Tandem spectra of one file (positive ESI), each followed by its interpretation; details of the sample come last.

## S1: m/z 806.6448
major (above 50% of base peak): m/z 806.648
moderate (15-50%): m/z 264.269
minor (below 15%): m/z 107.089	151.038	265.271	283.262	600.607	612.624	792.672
Likely the lipid HexCer 40:1;O2 (C46H89NO8, [M+Na]+). This ion alone may not settle the call. Eluted at 10.0 min.
Peak assignments: 264.269 C18H34N+; 600.607 C41H78NO+; 806.648 C46H89NNaO8+ precursor

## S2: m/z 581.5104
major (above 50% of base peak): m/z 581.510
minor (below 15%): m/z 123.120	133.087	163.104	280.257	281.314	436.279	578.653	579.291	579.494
Ion formula probably C34H70NaO5+. This ion alone may not settle the call. Eluted at 10.0 min.

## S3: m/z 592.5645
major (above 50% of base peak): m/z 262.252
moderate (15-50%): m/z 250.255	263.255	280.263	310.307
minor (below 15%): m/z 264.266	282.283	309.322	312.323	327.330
Candidate ion formulas, none certain: C38H74NO3+ 0.77. Top candidate: [M+H]+ of C38H73NO3. Assuming C38H74NO3+: peaks explained: 280.263 C18H34NO+, 262.252 C18H32N+. Eluted at 9.9 min.

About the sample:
Listed for the study as a whole: Alouatta sara, Amazona leucocephala, apteryx mantelli, Arapaima gigas
Mass spectrometer: maXis
Order: primates
Extract: methanol (100%)
Method: positive ESI, C18, maXis qTOF
Material: gall bladder
Project: BileAcid - AnimalExtracts 88 positive
